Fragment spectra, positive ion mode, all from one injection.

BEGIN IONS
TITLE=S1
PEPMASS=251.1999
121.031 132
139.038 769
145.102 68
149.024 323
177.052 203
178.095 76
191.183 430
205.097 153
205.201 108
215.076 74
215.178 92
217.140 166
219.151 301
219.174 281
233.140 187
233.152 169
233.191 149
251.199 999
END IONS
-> Precursor loses H2O to 233.191, CH4O to 219.174. No confident formula. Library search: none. RT = 1224 s

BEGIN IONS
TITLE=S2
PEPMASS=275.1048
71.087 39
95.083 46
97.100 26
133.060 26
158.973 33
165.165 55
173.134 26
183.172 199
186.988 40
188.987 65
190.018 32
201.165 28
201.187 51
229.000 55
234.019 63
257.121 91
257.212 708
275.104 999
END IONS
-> Ion formula C17H16NaO2+; adduct and structure open. Another ion of the same compound would help confirm this. RT = 1225 s

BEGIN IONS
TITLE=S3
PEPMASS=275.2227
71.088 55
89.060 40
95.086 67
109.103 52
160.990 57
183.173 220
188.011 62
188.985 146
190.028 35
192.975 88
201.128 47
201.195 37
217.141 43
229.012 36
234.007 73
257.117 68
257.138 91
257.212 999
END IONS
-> Precursor loses H2O to 257.212. Tentatively the lipid MG 12:0 (C15H30O4, [M+H]+). Estimated probability 0.57. RT = 1225 s

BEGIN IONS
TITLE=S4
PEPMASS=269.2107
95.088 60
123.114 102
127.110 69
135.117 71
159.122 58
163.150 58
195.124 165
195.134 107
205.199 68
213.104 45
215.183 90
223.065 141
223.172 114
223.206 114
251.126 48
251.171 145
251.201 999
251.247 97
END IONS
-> Precursor loses H2O to 251.201, CH2O2 to 223.206. Ion C16H29O3+, likely [M+H]+ of C16H28O3; structure open. Estimated probability 0.80. RT = 1228 s

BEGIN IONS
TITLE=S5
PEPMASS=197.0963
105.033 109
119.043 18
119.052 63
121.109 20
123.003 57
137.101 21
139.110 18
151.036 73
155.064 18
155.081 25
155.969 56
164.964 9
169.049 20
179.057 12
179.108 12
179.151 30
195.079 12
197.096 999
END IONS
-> [M+H]+ of C14H12O; best candidate, uncertain: 1,2-Diphenylethanone, O=C(Cc1ccccc1)c1ccccc1. RT = 1229 s

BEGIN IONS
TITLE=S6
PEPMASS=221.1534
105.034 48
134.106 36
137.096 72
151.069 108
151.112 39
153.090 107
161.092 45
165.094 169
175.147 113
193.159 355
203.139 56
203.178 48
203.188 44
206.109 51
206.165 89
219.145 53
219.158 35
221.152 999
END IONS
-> Precursor loses CO to 193.159, CH2O2 to 175.147. Ion formula C14H21O2+; adduct and structure open. This scan alone may not settle the call. RT = 1229 s

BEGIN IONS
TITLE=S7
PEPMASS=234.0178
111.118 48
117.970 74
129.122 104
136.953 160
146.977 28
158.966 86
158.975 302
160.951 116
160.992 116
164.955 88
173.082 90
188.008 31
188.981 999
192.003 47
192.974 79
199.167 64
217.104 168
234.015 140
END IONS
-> Reads as inorganic or metal-containing ion. This scan alone may not settle the call. Estimated probability 0.78. RT = 1229 s

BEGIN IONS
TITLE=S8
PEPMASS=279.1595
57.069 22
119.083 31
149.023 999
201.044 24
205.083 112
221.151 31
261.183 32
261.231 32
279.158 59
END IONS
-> [M+H]+ of C16H22O4; a weak lead is Dibutyl phthalate, CCCCOC(=O)c1ccccc1C(=O)OCCCC or something close to it. Class: Benzene and substituted derivatives. Estimated probability 0.63. RT = 1229 s.
Possible structures for C16H22O4 [M+H]+ (probability): 43% Dibutyl phthalate, CCCCOC(=O)c1ccccc1C(=O)OCCCC; 11% Butyl isobutyl phthalate, CCCCOC(=O)c1ccccc1C(=O)OCC(C)C; 6% Octyl hydrogen phthalate, CCCCCCCCOC(=O)c1ccccc1C(=O)O; 4% Diisobutyl phthalate, CC(C)COC(=O)c1ccccc1C(=O)OCC(C)C; 36% none of these

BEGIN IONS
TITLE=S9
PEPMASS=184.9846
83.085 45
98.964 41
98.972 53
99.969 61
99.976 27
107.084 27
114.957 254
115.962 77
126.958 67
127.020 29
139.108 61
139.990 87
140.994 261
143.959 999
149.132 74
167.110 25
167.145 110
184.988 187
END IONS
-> Reads as inorganic or metal-containing ion. Estimated probability 0.80. RT = 1230 s

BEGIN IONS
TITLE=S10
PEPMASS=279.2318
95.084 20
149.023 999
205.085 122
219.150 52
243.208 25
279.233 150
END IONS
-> Ion formula probably C18H31O2+. Another ion of the same compound would help confirm this. Some main peaks are unassigned, so the spectrum may be mixed. RT = 1235 s

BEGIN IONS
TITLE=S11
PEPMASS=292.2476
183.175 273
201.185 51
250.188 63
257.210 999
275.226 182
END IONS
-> Precursor loses H2O + NH3 to 257.210. Fragment formulas: 257.210 C15H29O3+, 201.185 C12H25O2+, 183.175 C12H23O+. Likely the lipid MG 12:0 (C15H30O4, [M+NH4]+). Estimated probability 0.79. RT = 1236 s

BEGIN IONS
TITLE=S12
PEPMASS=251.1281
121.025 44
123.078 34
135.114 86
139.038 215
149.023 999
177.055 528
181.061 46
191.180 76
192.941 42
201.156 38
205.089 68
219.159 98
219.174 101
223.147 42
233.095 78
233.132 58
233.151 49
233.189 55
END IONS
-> Ion C14H19O4+, likely [M+H]+ of C14H18O4; structure open. Class: Benzene and substituted derivatives. This scan alone may not settle the call. Estimated probability 0.86. RT = 1238 s

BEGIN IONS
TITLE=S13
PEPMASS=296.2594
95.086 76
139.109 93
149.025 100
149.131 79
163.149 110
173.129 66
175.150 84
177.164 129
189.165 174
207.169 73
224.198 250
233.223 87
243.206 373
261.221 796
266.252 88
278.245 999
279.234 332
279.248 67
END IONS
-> Precursor loses NH3 to 279.234. Fragments: 279.234 C18H31O2+, 261.221 C18H29O+, 177.164 C13H21+, 163.149 C12H19+. Ion formula C18H34NO2+; adduct and structure open. RT = 1238 s

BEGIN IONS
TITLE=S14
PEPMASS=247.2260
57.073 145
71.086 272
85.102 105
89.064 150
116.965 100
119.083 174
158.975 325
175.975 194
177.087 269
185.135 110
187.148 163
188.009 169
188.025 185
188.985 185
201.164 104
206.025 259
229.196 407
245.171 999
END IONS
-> Fragments with one fitting formula: 85.102 C6H13+, 71.086 C5H11+. No confident formula. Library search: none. RT = 1241 s

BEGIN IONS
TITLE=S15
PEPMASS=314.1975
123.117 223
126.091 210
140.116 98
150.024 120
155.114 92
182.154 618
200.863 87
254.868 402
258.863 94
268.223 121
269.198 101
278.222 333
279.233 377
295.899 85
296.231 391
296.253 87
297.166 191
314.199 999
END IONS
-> Precursor loses HCl to 278.222. Fragments with one fitting formula: 123.117 C9H15+. No confident formula. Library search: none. RT = 1241 s

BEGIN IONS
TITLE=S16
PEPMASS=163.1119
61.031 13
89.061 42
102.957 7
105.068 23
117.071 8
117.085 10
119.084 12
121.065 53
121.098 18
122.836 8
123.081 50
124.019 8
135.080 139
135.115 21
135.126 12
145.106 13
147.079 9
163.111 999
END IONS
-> Precursor loses C2H4 to 135.080, C3H6 to 121.065. Ion formula C11H15O+; adduct and structure open. This scan alone may not settle the call. Estimated probability 0.97. RT = 1242 s

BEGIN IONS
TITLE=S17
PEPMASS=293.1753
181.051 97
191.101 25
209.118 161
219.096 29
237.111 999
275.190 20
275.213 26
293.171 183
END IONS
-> Ion formula probably C17H25O4+. This scan alone may not settle the call. Estimated probability 0.75. RT = 1244 s

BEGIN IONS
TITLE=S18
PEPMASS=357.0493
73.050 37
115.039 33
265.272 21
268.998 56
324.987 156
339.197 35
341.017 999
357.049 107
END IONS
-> Reads as siloxane background ion. Estimated probability 0.95. RT = 1244 s

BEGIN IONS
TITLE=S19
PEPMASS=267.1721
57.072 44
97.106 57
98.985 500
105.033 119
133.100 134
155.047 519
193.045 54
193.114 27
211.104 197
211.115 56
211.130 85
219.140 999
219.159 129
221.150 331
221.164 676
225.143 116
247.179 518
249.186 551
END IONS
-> Fragment formulas: 155.047 C4H12O4P+, 98.985 H4O4P+. Ion C12H28O4P+, likely [M+H]+ of C12H27O4P; structure open. RT = 1245 s

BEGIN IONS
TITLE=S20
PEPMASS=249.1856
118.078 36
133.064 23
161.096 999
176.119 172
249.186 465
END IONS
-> Ion C16H25O2+, likely [M+H]+ of C16H24O2; structure open. Estimated probability 0.80. RT = 1246 s.
Possible structures for C16H24O2 [M+H]+ (probability): 28% 2,5-bis(2-methylbutan-2-yl)cyclohexa-2,5-diene-1,4-dione, CCC(C)(C)C1=CC(=O)C(C(C)(C)CC)=CC1=O; 6% 1-(3,3-dimethyl-2H-1-benzofuran-5-yl)-3-methylpentan-1-ol, CCC(C)CC(O)c1ccc2c(c1)C(C)(C)CO2; 6% 1-(2,2-dimethyl-3H-1-benzofuran-5-yl)-2-methylpentan-1-ol, CCCC(C)C(O)c1ccc2c(c1)CC(C)(C)O2; 3% CC(C)C(C)C(O)c1ccc2c(c1)C(C)(C)CO2; 57% none of these

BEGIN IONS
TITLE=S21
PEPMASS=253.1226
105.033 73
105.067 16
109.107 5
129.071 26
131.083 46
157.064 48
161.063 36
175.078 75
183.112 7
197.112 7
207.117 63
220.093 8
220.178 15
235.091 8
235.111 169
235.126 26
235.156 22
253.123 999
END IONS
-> Precursor loses CH2O2 to 207.117. Ion C17H17O2+, likely [M+H]+ of C17H16O2; structure open. This scan alone may not settle the call. Estimated probability 0.92. RT = 1246 s.
Possible structures for C17H16O2 [M+H]+ (probability): 7% 2-methyl-1,4-diphenylbutane-1,4-dione, CC(CC(=O)c1ccccc1)C(=O)c1ccccc1; 3% 1,5-diphenylpentane-1,5-dione, O=C(CCCC(=O)c1ccccc1)c1ccccc1; 90% none of these

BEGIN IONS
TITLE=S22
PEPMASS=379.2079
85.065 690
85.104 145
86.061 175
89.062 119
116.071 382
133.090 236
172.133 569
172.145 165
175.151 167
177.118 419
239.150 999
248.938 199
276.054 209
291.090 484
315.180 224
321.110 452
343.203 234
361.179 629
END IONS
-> Fragments with one fitting formula: 116.071 C5H10NO2+, 86.061 C4H8NO+. No confident formula. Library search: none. RT = 1247 s

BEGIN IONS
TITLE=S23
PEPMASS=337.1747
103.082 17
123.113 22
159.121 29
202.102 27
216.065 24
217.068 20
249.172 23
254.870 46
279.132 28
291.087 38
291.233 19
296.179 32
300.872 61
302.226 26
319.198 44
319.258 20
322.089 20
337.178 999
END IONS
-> Ion formula probably C20H26NaO3+. Another ion of the same compound would help confirm this. RT = 1248 s

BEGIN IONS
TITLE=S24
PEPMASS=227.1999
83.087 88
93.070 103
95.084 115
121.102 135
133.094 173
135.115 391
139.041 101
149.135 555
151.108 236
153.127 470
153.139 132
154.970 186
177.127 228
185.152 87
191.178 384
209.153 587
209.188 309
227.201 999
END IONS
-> Precursor loses 2 H2O to 191.178. Ion formula C14H27O2+; adduct and structure open. This scan alone may not settle the call. RT = 1249 s

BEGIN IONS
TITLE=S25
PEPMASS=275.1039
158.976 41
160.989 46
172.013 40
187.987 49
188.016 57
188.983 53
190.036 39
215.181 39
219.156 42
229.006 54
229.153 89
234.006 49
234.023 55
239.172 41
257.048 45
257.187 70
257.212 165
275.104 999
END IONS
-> Ion formula C17H16NaO2+; adduct and structure open. Another ion of the same compound would help confirm this. RT = 1250 s

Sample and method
Instrument: TripleTOF 5600
Study design: Aspergillus sydowii was grown at optimal (1 M) and saturated (5.13 M) NaCl to study the metabolome under hypersaline stress. Culture supernatants were compared with their matching salt media controls without the fungus.
Preparation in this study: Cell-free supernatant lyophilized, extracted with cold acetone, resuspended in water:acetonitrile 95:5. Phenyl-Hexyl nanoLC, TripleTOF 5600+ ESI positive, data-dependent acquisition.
This injection: run type: pooled QC; method: TripleTOF 5600+ positive, Phenyl-Hexyl nanoLC
Project: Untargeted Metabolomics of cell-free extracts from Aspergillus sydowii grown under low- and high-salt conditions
